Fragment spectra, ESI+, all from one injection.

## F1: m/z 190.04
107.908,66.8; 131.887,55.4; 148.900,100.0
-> Likely inorganic or metal-containing ion. A better scan would help confirm this. (p = 0.78). Retention 679 s.

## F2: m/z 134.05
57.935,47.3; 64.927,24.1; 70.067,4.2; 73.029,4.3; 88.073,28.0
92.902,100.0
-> Likely inorganic or metal-containing ion. (p = 0.80). Retention 679 s.

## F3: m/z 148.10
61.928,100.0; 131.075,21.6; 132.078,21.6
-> Likely inorganic or metal-containing ion. A better scan would help confirm this. (p = 0.78). Retention 679 s.

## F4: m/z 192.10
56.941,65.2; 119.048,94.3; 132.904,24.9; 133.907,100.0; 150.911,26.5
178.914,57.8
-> Likely inorganic or metal-containing ion. A better scan would help confirm this. (p = 0.78). Retention 679 s.

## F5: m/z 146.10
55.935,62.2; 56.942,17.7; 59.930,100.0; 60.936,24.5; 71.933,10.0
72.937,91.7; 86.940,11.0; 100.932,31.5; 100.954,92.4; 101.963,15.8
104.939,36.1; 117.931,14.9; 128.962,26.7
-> Likely inorganic or metal-containing ion. (p = 0.80). Retention 680 s.

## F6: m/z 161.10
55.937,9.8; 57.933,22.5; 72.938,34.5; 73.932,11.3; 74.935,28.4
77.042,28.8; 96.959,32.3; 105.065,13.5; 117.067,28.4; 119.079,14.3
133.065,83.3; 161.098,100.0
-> Likely inorganic or metal-containing ion. A better scan would help confirm this. (p = 0.78). Retention 680 s.

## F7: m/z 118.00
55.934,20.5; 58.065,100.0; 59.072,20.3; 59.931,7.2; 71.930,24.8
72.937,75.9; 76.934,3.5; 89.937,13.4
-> Likely inorganic or metal-containing ion. (p = 0.80). Retention 680 s.

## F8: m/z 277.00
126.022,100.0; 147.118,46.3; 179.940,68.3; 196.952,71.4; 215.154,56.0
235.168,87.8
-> Likely inorganic or metal-containing ion. A better scan would help confirm this. (p = 0.78). Retention 680 s.

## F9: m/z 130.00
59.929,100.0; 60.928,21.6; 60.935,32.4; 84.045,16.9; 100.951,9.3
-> Likely inorganic or metal-containing ion. A better scan would help confirm this. (p = 0.78). Retention 680 s.

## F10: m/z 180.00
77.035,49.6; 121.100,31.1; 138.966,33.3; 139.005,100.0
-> Likely inorganic or metal-containing ion. A better scan would help confirm this. (p = 0.78). Retention 681 s.

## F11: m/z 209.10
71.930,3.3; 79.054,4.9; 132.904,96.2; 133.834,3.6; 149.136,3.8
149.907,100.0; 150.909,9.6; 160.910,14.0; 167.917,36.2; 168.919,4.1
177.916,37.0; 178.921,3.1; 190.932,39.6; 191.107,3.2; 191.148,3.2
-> Likely inorganic or metal-containing ion. (p = 0.80). Retention 681 s.

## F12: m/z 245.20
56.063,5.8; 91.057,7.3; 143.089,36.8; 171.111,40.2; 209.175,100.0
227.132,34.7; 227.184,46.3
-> Likely inorganic or metal-containing ion. A better scan would help confirm this. (p = 0.78) The spectrum may be mixed. Retention 681 s.

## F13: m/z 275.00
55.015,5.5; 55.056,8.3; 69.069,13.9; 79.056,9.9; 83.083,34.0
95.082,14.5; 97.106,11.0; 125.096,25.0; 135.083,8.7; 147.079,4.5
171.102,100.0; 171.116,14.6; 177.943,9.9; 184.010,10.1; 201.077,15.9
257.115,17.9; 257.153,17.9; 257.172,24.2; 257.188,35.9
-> No formula scored well. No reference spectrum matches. Retention 681 s.

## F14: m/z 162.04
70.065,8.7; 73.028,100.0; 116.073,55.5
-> Small ions: 73.028 C3H5O2+. No formula scored well. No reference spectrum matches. Retention 681 s.

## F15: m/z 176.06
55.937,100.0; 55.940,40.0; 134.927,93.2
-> Likely inorganic or metal-containing ion. A better scan would help confirm this. (p = 0.78). Retention 681 s.

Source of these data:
Source: Mus musculus
Mass spectrometer: ABI Sciex 5600 TripleTOF
This injection: genotype: Ahr heterozygous (Ahr+/-); treatment: none (chow diet); material: serum; chromatography: Reversed phase; ACQUITY UPLC BEH C18 (100 x 2.1mm,1.7um)
Study: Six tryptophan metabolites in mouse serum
